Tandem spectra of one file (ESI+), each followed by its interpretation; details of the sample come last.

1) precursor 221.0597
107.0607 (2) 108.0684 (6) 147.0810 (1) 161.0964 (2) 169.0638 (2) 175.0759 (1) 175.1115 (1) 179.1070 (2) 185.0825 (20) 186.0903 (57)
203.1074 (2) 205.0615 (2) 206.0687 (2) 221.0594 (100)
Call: Likely formula C10H9ClN4 ([M+H]+, ion C10H10ClN4+). This scan alone may not settle the call. Elutes at 48 s.
Peaks: 221.0594 = C10H10ClN4+ precursor; 186.0903 = C10H10N4+•; 185.0825 = C10H9N4+ loss of HCl; 108.0684 = C6H8N2+•

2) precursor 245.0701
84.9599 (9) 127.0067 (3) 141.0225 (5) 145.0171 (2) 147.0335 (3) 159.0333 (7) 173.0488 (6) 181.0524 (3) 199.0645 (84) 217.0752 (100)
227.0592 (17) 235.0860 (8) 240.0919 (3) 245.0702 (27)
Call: Likely metal adduct ion. Elutes at 48 s.

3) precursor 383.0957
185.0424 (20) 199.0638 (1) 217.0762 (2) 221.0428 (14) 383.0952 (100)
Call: Likely COc1cc(C(=O)OC2OC(CO)C(O)C(O)C2O)cc(O)c1OC or a close isomer (C15H20O10, [M+Na]+). Elutes at 50 s.
Peaks: 383.0952 = C15H20NaO10+ precursor; 221.0428 = C9H10NaO5+; 185.0424 = C6H10NaO5+
Structure candidates for C15H20O10 [M+Na]+, most likely first: Benzoic acid + 1O, 2MeO, O-Hex, COc1cc(C(=O)OC2OC(CO)C(O)C(O)C2O)cc(OC)c1O 0.04; Glucosyringic acid, COc1cc(C(=O)O)cc(OC)c1OC1OC(CO)C(O)C(O)C1O 0.04; COc1cc(C(=O)OC2OC(CO)C(O)C(O)C2O)cc(O)c1OC 0.03; none of these 0.89

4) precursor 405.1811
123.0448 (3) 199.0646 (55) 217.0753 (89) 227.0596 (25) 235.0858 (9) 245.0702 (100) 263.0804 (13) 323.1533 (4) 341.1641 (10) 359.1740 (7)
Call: Tentative formulas, best first: C16H29N4O6S+ (score 0.33, explains 94%); C15H35O8P2+ (score 0.11, explains 94%). Elutes at 50 s.

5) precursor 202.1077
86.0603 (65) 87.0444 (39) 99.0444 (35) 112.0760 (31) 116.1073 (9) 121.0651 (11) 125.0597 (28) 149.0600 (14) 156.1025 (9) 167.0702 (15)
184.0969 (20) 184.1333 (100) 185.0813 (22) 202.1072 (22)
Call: Best ion formula, uncertain: C9H16NO4+. Elutes at 51 s.
Peaks: 202.1072 = C9H16NO4+ precursor; 185.0813 = C9H13O4+ loss of NH3; 184.0969 = C9H14NO3+ loss of H2O; 167.0702 = C9H11O3+ loss of H2O + NH3; 156.1025 = C8H14NO2+ loss of CH2O2; 149.0600 = C9H9O2+ loss of 2 H2O + NH3; 125.0597 = C7H9O2+ loss of C2H7NO2; 121.0651 = C8H9O+ loss of CH7NO3; 116.1073 = C6H14NO+ loss of C3H2O3; 112.0760 = C6H10NO+ loss of C3H6O3; 99.0444 = C5H7O2+; 87.0444 = C4H7O2+; 86.0603 = C4H8NO+

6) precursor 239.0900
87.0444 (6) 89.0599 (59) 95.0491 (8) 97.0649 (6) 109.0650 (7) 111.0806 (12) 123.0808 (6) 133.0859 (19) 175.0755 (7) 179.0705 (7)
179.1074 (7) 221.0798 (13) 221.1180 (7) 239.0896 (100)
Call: Likely formula C10H16O5 ([M+Na]+, ion C10H16NaO5+). Elutes at 52 s.
Peaks: 239.0896 = C10H16NaO5+ precursor; 221.0798 = C10H14NaO4+ loss of H2O; 179.0705 = C10H11O3+ loss of H5NaO2; 111.0806 = C7H11O+; 109.0650 = C7H9O+; 97.0649 = C6H9O+; 95.0491 = C6H7O+; 89.0599 = C4H9O2+; 87.0444 = C4H7O2+

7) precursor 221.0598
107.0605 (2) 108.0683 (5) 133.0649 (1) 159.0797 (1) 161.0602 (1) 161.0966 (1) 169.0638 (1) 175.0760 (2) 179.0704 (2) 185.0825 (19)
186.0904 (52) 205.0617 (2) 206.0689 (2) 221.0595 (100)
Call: Likely formula C10H9ClN4 ([M+H]+, ion C10H10ClN4+). This scan alone may not settle the call. Elutes at 54 s.
Peaks: 221.0595 = C10H10ClN4+ precursor; 186.0904 = C10H10N4+•; 185.0825 = C10H9N4+ loss of HCl
Structure candidates for C10H9ClN4 [M+H]+, most likely first: 4-N-(6-chloropyridazin-3-yl)benzene-1,4-diamine, Nc1ccc(Nc2ccc(Cl)nn2)cc1 0.23; 4-N-(5-chloropyrimidin-2-yl)benzene-1,4-diamine, Nc1ccc(Nc2ncc(Cl)cn2)cc1 0.03; Nc1ccc(Nc2nccc(Cl)n2)cc1 (in silico) 0.03; none of these 0.71

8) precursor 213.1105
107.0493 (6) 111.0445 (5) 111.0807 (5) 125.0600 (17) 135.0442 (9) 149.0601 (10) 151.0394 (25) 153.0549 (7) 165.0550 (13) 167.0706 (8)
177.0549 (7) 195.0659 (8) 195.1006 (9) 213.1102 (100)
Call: Best ion formula, uncertain: C9H18NaO4+. This scan alone may not settle the call. Elutes at 54 s.

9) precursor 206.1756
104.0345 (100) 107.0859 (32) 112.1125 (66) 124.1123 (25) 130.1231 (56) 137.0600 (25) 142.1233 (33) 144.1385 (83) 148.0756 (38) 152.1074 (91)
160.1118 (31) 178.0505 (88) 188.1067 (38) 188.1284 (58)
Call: Best ion formula, uncertain: C10H24NO3+. Elutes at 58 s.

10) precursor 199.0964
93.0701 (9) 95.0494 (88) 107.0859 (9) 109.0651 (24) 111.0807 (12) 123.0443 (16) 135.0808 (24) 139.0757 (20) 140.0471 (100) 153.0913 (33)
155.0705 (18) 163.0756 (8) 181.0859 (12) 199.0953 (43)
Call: Likely formula C10H14O4 ([M+H]+, ion C10H15O4+). This scan alone may not settle the call. Elutes at 59 s.
Peaks: 199.0953 = C10H15O4+ precursor; 181.0859 = C10H13O3+ loss of H2O; 163.0756 = C10H11O2+ loss of 2 H2O; 155.0705 = C8H11O3+ loss of C2H4O; 153.0913 = C9H13O2+ loss of CH2O2; 140.0471 = C7H8O3+•; 139.0757 = C8H11O2+ loss of C2H4O2; 123.0443 = C7H7O2+ loss of C3H8O2; 111.0807 = C7H11O+ loss of C3H4O3; 109.0651 = C7H9O+ loss of C3H6O3; 107.0859 = C8H11+ loss of C2H4O4; 95.0494 = C6H7O+; 93.0701 = C7H9+

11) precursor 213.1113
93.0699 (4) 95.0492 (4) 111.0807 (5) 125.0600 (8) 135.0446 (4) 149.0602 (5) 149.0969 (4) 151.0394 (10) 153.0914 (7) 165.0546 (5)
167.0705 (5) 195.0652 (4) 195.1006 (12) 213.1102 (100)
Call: Losses from the precursor: H2O to 195.1006, C2H6O to 167.0705. By mass alone: 125.0600 C7H9O2+, 111.0807 C7H11O+, 93.0699 C7H9+. Elutes at 60 s.

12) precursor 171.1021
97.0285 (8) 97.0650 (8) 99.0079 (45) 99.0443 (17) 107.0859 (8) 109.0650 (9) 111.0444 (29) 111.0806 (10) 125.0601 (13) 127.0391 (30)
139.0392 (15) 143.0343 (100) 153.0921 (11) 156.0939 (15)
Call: Likely formula C9H14O3 ([M+H]+, ion C9H15O3+). Elutes at 61 s.
Peaks: 153.0921 = C9H13O2+ loss of H2O; 127.0391 = C6H7O3+ loss of C3H8; 125.0601 = C7H9O2+ loss of C2H6O; 111.0806 = C7H11O+ loss of C2H4O2; 111.0444 = C6H7O2+ loss of C3H8O; 109.0650 = C7H9O+ loss of C2H6O2; 107.0859 = C8H11+ loss of CH2O2 + H2O; 99.0443 = C5H7O2+ loss of C4H8O; 99.0079 = C4H3O3+ loss of C5H12; 97.0650 = C6H9O+ loss of C3H6O2; 97.0285 = C5H5O2+ loss of C4H10O
Structure candidates for C9H14O3 [M+H]+, most likely first: 4-hydroxybut-2-enyl 2-methylbut-2-enoate, CC=C(C)C(=O)OCC=CCO 0.16; 4-hydroxybut-2-enyl 3-methylbut-2-enoate, CC(C)=CC(=O)OCC=CCO 0.07; 2-(Diethoxymethyl)furan, CCOC(OCC)c1ccco1 0.04; none of these 0.73

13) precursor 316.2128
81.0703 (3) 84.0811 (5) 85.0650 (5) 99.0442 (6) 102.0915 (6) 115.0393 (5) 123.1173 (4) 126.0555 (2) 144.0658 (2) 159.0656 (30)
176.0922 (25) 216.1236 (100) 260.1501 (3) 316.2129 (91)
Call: Tentatively COC(=O)CCC(=O)OCCN1C(C)(C)CC(O)CC1(C)C (C16H29NO5, [M+H]+). Elutes at 61 s.
Peaks: 316.2129 = C16H30NO5+ precursor; 216.1236 = C10H18NO4+; 176.0922 = C7H14NO4+; 159.0656 = C7H11O4+; 115.0393 = C5H7O3+; 102.0915 = C5H12NO+; 99.0442 = C5H7O2+; 85.0650 = C5H9O+; 84.0811 = C5H10N+
Structure candidates for C16H29NO5 [M+H]+, most likely first: COC(=O)CCC(=O)OCCN1C(C)(C)CC(O)CC1(C)C 0.66; C=C(CC(=O)OC)OOCCN1C(C)(C)CC(O)CC1(C)C 0.06; COC(=O)CCC(=O)OCCN1C(C)(C)CCC(O)C1(C)C 0.03; none of these 0.25

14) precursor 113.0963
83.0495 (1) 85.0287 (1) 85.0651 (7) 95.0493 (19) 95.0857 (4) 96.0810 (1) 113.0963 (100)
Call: Likely formula C7H12O ([M+H]+, ion C7H13O+). Elutes at 62 s.

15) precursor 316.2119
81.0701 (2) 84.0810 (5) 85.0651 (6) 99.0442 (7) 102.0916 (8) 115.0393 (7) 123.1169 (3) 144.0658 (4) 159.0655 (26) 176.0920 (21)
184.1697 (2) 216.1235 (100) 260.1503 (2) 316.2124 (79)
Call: Tentatively COC(=O)CCC(=O)OCCN1C(C)(C)CC(O)CC1(C)C (C16H29NO5, [M+H]+). Elutes at 67 s.
Peaks: 316.2124 = C16H30NO5+ precursor; 216.1235 = C10H18NO4+; 176.0920 = C7H14NO4+; 159.0655 = C7H11O4+; 144.0658 = C6H10NO3+; 115.0393 = C5H7O3+; 102.0916 = C5H12NO+; 99.0442 = C5H7O2+; 85.0651 = C5H9O+; 84.0810 = C5H10N+
Structure candidates for C16H29NO5 [M+H]+, most likely first: COC(=O)CCC(=O)OCCN1C(C)(C)CC(O)CC1(C)C 0.66; C=C(CC(=O)OC)OOCCN1C(C)(C)CC(O)CC1(C)C 0.06; COC(=O)CCC(=O)OCCN1C(C)(C)CCC(O)C1(C)C 0.03; none of these 0.25

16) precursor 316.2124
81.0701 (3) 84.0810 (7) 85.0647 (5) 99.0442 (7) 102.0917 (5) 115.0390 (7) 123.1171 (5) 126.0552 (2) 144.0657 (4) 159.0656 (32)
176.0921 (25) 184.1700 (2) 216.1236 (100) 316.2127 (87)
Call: Tentatively COC(=O)CCC(=O)OCCN1C(C)(C)CC(O)CC1(C)C (C16H29NO5, [M+H]+). Elutes at 74 s.
Peaks: 316.2127 = C16H30NO5+ precursor; 216.1236 = C10H18NO4+; 176.0921 = C7H14NO4+; 159.0656 = C7H11O4+; 144.0657 = C6H10NO3+; 123.1171 = C9H15+; 115.0390 = C5H7O3+; 102.0917 = C5H12NO+; 99.0442 = C5H7O2+; 85.0647 = C5H9O+; 84.0810 = C5H10N+
Structure candidates for C16H29NO5 [M+H]+, most likely first: COC(=O)CCC(=O)OCCN1C(C)(C)CC(O)CC1(C)C 0.66; C=C(CC(=O)OC)OOCCN1C(C)(C)CC(O)CC1(C)C 0.06; COC(=O)CCC(=O)OCCN1C(C)(C)CCC(O)C1(C)C 0.03; none of these 0.25

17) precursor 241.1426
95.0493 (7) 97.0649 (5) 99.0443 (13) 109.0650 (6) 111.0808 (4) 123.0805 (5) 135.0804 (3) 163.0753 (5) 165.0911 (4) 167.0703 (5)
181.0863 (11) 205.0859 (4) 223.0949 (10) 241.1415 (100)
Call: By mass alone: 111.0808 C7H11O+, 109.0650 C7H9O+, 99.0443 C5H7O2+, 97.0649 C6H9O+. Elutes at 75 s.

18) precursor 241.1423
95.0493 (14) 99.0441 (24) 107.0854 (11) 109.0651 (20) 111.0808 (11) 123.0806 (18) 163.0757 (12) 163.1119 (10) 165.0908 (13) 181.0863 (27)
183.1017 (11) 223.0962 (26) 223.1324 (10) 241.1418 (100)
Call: Losses from the precursor: H2O to 223.1324. By mass alone: 111.0808 C7H11O+, 109.0651 C7H9O+, 107.0854 C8H11+, 95.0493 C6H7O+. Elutes at 81 s.

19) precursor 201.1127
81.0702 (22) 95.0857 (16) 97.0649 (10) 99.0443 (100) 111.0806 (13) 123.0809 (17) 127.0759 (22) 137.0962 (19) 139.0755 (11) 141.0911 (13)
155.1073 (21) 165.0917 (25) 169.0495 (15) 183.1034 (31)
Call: Likely formula C10H16O4 ([M+H]+, ion C10H17O4+). Elutes at 82 s.
Peaks: 165.0917 = C10H13O2+ loss of 2 H2O; 155.1073 = C9H15O2+ loss of CH2O2; 141.0911 = C8H13O2+ loss of C2H4O2; 139.0755 = C8H11O2+ loss of C2H6O2; 137.0962 = C9H13O+ loss of CH2O2 + H2O; 127.0759 = C7H11O2+ loss of C3H6O2; 111.0806 = C7H11O+ loss of C3H6O3; 99.0443 = C5H7O2+; 97.0649 = C6H9O+; 95.0857 = C7H11+; 81.0702 = C6H9+
Structure candidates for C10H16O4 [M+H]+, most likely first: 6,9-dioxo-decanoic acid, CC(=O)CCC(=O)CCCCC(=O)O 0.31; none of these 0.69

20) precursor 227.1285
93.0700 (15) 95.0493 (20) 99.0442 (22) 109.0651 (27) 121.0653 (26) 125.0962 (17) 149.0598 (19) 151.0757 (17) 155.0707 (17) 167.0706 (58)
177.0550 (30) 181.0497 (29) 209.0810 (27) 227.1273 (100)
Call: Likely formula C12H18O4 ([M+H]+, ion C12H19O4+). Elutes at 83 s.
Peaks: 227.1273 = C12H19O4+ precursor; 167.0706 = C9H11O3+ loss of C3H8O; 155.0707 = C8H11O3+ loss of C4H8O; 151.0757 = C9H11O2+ loss of C3H8O2; 149.0598 = C9H9O2+ loss of C3H10O2; 121.0653 = C8H9O+; 109.0651 = C7H9O+; 99.0442 = C5H7O2+; 95.0493 = C6H7O+; 93.0700 = C7H9+

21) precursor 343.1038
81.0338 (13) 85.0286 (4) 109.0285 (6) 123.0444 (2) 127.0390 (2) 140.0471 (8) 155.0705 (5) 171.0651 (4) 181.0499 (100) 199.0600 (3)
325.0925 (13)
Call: [M+H-H2O]+ of C15H20O10; a weak lead is COc1cc(C(=O)OCC2OC(O)C(O)C(O)C2O)cc(OC)c1O or something close to it. Elutes at 84 s.
Peaks: 325.0925 = C15H17O8+ loss of H2O; 181.0499 = C9H9O4+; 155.0705 = C8H11O3+; 109.0285 = C6H5O2+; 81.0338 = C5H5O+
Structure candidates for C15H20O10 [M+H-H2O]+, most likely first: COc1cc(C(=O)OCC2OC(O)C(O)C(O)C2O)cc(OC)c1O 0.59; Benzoic acid + 1O, 2MeO, O-Hex, COc1cc(C(=O)OC2OC(CO)C(O)C(O)C2O)cc(OC)c1O 0.05; none of these 0.36

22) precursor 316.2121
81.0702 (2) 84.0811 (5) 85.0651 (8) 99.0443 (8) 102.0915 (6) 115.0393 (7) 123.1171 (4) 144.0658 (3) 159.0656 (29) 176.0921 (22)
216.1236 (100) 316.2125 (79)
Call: Tentatively COC(=O)CCC(=O)OCCN1C(C)(C)CC(O)CC1(C)C (C16H29NO5, [M+H]+). Elutes at 86 s.
Peaks: 316.2125 = C16H30NO5+ precursor; 216.1236 = C10H18NO4+; 176.0921 = C7H14NO4+; 159.0656 = C7H11O4+; 123.1171 = C9H15+; 115.0393 = C5H7O3+; 102.0915 = C5H12NO+; 99.0443 = C5H7O2+; 85.0651 = C5H9O+; 84.0811 = C5H10N+
Structure candidates for C16H29NO5 [M+H]+, most likely first: COC(=O)CCC(=O)OCCN1C(C)(C)CC(O)CC1(C)C 0.66; C=C(CC(=O)OC)OOCCN1C(C)(C)CC(O)CC1(C)C 0.06; COC(=O)CCC(=O)OCCN1C(C)(C)CCC(O)C1(C)C 0.03; none of these 0.25

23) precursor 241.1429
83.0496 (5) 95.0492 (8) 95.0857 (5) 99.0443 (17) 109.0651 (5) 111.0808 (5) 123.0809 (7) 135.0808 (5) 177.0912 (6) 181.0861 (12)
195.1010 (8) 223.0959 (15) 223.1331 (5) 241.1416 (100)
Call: Losses from the precursor: H2O to 223.1331, C2H6O to 195.1010, C6H10O4 to 95.0857. By mass alone: 111.0808 C7H11O+, 109.0651 C7H9O+, 99.0443 C5H7O2+, 95.0857 C7H11+, 83.0496 C5H7O+. Elutes at 86 s.

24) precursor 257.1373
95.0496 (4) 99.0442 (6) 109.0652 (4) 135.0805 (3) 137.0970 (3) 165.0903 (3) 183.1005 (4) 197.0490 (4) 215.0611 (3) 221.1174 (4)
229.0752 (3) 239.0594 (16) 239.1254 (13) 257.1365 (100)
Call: Best ion formula, uncertain: C11H22NaO5+. Elutes at 87 s.

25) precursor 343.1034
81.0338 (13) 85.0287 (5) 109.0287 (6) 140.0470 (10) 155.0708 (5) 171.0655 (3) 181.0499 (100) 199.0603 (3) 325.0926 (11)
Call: [M+H-H2O]+ of C15H20O10; a weak lead is COc1cc(C(=O)OCC2OC(O)C(O)C(O)C2O)cc(OC)c1O or something close to it. Elutes at 90 s.
Peaks: 325.0926 = C15H17O8+ loss of H2O; 181.0499 = C9H9O4+; 155.0708 = C8H11O3+; 109.0287 = C6H5O2+; 85.0287 = C4H5O2+; 81.0338 = C5H5O+
Structure candidates for C15H20O10 [M+H-H2O]+, most likely first: COc1cc(C(=O)OCC2OC(O)C(O)C(O)C2O)cc(OC)c1O 0.59; Benzoic acid + 1O, 2MeO, O-Hex, COc1cc(C(=O)OC2OC(CO)C(O)C(O)C2O)cc(OC)c1O 0.05; none of these 0.36

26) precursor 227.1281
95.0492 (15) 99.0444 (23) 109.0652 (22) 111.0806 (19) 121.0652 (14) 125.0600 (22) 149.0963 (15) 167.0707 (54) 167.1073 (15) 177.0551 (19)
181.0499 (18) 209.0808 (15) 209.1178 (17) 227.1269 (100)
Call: The ion is C12H19O4+. This scan alone may not settle the call. Elutes at 90 s.
Peaks: 227.1269 = C12H19O4+ precursor; 209.1178 = C12H17O3+ loss of H2O; 167.1073 = C10H15O2+ loss of C2H4O2; 167.0707 = C9H11O3+ loss of C3H8O; 125.0600 = C7H9O2+; 121.0652 = C8H9O+; 111.0806 = C7H11O+; 109.0652 = C7H9O+; 99.0444 = C5H7O2+; 95.0492 = C6H7O+

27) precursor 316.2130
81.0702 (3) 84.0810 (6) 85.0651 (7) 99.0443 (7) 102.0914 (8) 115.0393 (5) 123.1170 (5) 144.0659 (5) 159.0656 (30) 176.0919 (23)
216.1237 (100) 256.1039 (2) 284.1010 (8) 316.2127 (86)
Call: Tentatively COC(=O)CCC(=O)OCCN1C(C)(C)CC(O)CC1(C)C (C16H29NO5, [M+H]+). Elutes at 92 s.
Peaks: 316.2127 = C16H30NO5+ precursor; 216.1237 = C10H18NO4+; 176.0919 = C7H14NO4+; 159.0656 = C7H11O4+; 144.0659 = C6H10NO3+; 123.1170 = C9H15+; 115.0393 = C5H7O3+; 102.0914 = C5H12NO+; 99.0443 = C5H7O2+; 85.0651 = C5H9O+; 84.0810 = C5H10N+
Structure candidates for C16H29NO5 [M+H]+, most likely first: COC(=O)CCC(=O)OCCN1C(C)(C)CC(O)CC1(C)C 0.65; C=C(CC(=O)OC)OOCCN1C(C)(C)CC(O)CC1(C)C 0.06; COC(=O)CCC(=O)OCCN1C(C)(C)CCC(O)C1(C)C 0.03; none of these 0.26

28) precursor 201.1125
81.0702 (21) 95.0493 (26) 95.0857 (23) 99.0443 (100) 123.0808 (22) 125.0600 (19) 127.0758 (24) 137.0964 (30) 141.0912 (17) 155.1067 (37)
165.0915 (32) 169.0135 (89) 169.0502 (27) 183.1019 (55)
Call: Likely formula C10H16O4 ([M+H]+, ion C10H17O4+). Elutes at 93 s.
Peaks: 183.1019 = C10H15O3+ loss of H2O; 165.0915 = C10H13O2+ loss of 2 H2O; 155.1067 = C9H15O2+ loss of CH2O2; 141.0912 = C8H13O2+ loss of C2H4O2; 137.0964 = C9H13O+ loss of CH2O2 + H2O; 127.0758 = C7H11O2+ loss of C3H6O2; 125.0600 = C7H9O2+ loss of C3H8O2; 99.0443 = C5H7O2+; 95.0857 = C7H11+; 95.0493 = C6H7O+; 81.0702 = C6H9+
Structure candidates for C10H16O4 [M+H]+, most likely first: 6,9-dioxo-decanoic acid, CC(=O)CCC(=O)CCCCC(=O)O 0.31; none of these 0.69

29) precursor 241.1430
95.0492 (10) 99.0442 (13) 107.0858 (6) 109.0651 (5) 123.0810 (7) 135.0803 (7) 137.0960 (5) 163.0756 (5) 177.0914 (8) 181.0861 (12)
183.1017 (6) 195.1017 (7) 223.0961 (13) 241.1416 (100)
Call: Losses from the precursor: C2H6O to 195.1017. By mass alone: 109.0651 C7H9O+, 107.0858 C8H11+, 99.0442 C5H7O2+. Elutes at 97 s.

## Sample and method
Acquired on: Q Exactive
Sample: run type: blank
Data set: Homechem LCMS data
Tags: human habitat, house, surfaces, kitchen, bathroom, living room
